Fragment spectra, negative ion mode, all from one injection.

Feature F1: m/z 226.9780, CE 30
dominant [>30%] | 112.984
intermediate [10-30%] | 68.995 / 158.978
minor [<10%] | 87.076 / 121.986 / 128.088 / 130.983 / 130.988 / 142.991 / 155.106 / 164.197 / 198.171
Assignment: Likely inorganic or metal-containing ion. (p = 0.80). Retention 7.2 min.

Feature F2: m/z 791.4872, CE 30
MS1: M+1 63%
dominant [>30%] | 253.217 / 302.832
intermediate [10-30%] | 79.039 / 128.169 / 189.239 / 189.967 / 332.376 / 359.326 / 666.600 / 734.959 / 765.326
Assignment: Composition C44H72O10P-; not identified further. This scan alone may not settle the call. Some main peaks are unassigned, so the spectrum may be mixed. Retention 7.8 min.

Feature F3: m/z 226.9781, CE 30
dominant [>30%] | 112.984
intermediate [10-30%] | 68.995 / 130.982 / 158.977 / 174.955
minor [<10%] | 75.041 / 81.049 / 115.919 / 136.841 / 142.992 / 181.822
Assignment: Likely inorganic or metal-containing ion. (p = 0.80). Retention 8.0 min.

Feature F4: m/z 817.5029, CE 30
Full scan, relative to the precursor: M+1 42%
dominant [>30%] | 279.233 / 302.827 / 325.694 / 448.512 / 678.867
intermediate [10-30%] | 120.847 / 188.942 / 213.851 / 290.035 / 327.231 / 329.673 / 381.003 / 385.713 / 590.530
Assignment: Ion formula probably C46H74O10P-. Some main peaks are unassigned, so the spectrum may be mixed. Retention 8.1 min.

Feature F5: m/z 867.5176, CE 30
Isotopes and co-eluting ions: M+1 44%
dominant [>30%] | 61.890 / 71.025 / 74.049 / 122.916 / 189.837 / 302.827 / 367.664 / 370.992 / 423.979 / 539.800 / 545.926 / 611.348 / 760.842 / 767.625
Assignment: Ion formula probably C50H76O10P-. This scan alone may not settle the call. Some main peaks are unassigned, so the spectrum may be mixed. Retention 8.2 min.

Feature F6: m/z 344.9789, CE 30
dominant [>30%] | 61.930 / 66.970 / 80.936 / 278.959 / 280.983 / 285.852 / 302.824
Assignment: Likely inorganic or metal-containing ion. (p = 0.65). Retention 8.3 min.

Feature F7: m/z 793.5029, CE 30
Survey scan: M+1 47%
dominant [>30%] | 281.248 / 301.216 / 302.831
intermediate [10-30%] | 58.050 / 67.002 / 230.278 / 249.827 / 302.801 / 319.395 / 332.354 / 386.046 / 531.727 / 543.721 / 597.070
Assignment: Ion formula probably C44H74O10P-. Some main peaks are unassigned, so the spectrum may be mixed. Retention 8.4 min.

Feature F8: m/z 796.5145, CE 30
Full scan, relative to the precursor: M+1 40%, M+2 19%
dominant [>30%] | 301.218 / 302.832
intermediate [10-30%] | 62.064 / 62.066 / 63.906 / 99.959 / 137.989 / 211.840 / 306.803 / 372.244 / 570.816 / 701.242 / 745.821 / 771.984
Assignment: Ion formula probably C43H75NO10P-. This scan alone may not settle the call. Some main peaks are unassigned, so the spectrum may be mixed. Retention 8.4 min.

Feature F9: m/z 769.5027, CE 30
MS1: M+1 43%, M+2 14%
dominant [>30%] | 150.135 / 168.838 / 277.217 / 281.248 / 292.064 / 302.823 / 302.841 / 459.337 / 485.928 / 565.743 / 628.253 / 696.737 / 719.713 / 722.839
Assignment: Likely formula C42H75O10P ([M-H]-, ion C42H74O10P-). Some main peaks are unassigned, so the spectrum may be mixed. Retention 8.4 min.

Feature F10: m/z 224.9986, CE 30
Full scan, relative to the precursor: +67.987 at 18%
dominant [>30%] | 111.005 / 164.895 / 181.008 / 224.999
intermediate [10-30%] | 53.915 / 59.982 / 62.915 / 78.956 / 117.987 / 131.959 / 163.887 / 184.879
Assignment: Likely inorganic or metal-containing ion. (p = 0.65). Retention 8.6 min.

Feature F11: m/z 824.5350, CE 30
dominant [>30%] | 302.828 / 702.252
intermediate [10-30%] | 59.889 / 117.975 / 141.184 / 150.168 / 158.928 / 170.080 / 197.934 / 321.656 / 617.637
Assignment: Ion formula probably C45H77NO10P-. What was isolated is the M+2 isotope of that ion. Retention 8.8 min.

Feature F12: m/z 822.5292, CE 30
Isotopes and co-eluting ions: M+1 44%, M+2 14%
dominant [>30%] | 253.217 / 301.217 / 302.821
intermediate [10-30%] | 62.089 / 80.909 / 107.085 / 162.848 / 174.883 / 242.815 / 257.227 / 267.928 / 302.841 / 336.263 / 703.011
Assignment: Likely the lipid PC 36:6 (C44H76NO8P, [M+HCOO]-). Some main peaks are unassigned, so the spectrum may be mixed. Retention 8.8 min.

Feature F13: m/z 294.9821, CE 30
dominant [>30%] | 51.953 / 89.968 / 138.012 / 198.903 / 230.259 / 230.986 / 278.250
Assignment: Likely inorganic or metal-containing ion. (p = 0.65). Retention 8.8 min.

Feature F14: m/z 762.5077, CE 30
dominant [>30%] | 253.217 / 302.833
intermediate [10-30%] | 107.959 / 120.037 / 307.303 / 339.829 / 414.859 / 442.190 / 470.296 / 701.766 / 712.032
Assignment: Ion formula probably C43H73NO8P-. Some main peaks are unassigned, so the spectrum may be mixed. Retention 8.8 min.

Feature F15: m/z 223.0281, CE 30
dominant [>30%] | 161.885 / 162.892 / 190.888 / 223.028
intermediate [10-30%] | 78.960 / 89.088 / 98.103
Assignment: Likely inorganic or metal-containing ion. (p = 0.80). Retention 8.9 min.

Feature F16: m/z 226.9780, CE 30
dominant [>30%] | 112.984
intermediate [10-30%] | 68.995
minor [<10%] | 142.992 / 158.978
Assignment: Ion formula probably C4HF6O4-. This scan alone may not settle the call. (p = 0.69). Retention 8.9 min.
Fragment ions: m/z 112.984 C2F3O2-

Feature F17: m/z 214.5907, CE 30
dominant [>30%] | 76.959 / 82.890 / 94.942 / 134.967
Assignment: Likely inorganic or metal-containing ion. (p = 0.65) The spectrum may be mixed. Retention 8.9 min.

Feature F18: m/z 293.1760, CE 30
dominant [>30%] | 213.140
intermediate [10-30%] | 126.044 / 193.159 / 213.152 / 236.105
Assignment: Ion formula probably C17H25O4-. Some main peaks are unassigned, so the spectrum may be mixed. Retention 8.9 min.

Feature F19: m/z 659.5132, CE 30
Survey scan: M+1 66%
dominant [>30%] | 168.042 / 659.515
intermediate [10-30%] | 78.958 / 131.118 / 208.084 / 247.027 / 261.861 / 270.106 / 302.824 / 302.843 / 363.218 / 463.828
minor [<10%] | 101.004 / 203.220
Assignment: Likely the lipid SM 31:1;O2 (C36H73N2O6P, [M-H]-). (p = 0.77). Retention 8.9 min.
Fragment ions: m/z 78.958 O3P- | m/z 131.118 C6H15N2O- | m/z 168.042 C4H11NO4P- | m/z 208.084 C10H12N2O3-• | m/z 659.515 C36H72N2O6P- (precursor)

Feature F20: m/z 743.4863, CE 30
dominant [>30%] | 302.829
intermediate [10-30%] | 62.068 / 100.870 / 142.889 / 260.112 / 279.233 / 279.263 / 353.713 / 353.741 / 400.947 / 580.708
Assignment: Ion formula probably C40H72O10P-. Some main peaks are unassigned, so the spectrum may be mixed. Retention 8.9 min.

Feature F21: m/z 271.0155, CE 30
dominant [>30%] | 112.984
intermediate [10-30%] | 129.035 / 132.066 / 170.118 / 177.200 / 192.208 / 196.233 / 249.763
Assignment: No annotation. Retention 8.9 min.

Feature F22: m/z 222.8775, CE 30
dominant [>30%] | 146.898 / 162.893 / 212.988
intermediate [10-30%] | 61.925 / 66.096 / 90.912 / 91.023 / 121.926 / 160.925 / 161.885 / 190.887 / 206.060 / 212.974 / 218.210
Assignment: Likely inorganic or metal-containing ion. (p = 0.65). Retention 9.0 min.

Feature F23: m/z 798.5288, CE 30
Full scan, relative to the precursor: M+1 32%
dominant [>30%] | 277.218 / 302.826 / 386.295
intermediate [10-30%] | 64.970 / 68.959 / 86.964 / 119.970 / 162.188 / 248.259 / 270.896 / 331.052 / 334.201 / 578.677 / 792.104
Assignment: Ion formula probably C43H77NO10P-. Some main peaks are unassigned, so the spectrum may be mixed. Retention 9.0 min.

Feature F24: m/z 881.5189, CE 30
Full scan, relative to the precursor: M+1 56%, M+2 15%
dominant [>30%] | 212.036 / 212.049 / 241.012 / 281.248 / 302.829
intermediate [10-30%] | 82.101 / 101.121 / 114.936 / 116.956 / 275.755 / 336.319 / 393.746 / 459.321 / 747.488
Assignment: Likely formula C47H79O13P ([M-H]-, ion C47H78O13P-). Retention 9.0 min.

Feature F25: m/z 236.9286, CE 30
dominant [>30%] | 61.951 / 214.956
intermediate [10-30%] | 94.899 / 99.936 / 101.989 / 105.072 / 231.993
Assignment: Likely inorganic or metal-containing ion. (p = 0.65). Retention 9.0 min.

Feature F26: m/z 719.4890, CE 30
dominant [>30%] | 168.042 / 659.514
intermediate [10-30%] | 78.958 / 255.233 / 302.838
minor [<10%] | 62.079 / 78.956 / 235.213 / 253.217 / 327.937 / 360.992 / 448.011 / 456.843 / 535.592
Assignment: Ion formula probably C38H72O10P-. This scan alone may not settle the call. The spectrum may be mixed. Retention 9.1 min.

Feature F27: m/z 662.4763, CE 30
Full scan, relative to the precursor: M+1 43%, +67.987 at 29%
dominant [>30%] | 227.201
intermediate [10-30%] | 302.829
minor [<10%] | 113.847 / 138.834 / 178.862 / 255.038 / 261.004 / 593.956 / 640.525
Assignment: Ion formula probably C35H69NO8P-. Class: Glycerophospholipids. (p = 0.74). Retention 9.1 min.
Fragment ions: m/z 227.201 C14H27O2-

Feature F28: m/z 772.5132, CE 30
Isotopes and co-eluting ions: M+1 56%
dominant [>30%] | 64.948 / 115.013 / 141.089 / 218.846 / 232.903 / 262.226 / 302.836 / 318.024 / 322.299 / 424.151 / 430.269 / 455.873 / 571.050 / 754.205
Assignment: Ion formula probably C41H75NO10P-. Some main peaks are unassigned, so the spectrum may be mixed. Retention 9.1 min.

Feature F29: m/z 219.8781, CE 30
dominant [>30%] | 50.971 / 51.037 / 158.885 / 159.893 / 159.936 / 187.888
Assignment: Likely inorganic or metal-containing ion. (p = 0.65). Retention 9.1 min.

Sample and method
Mass spectrometer: Thermo Q Exactive HF-X Orbitrap
This injection: run type: pooled QC; method: data-dependent MS2, negative mode; material: Hep3B Cells; chromatography: Reversed phase; Thermo Accucore C30 (150 x 2.1mm,2.6um)
Dataset: Hep3B PNPLA3 wild type and PNPLA3(I148M) lipidomics
Repository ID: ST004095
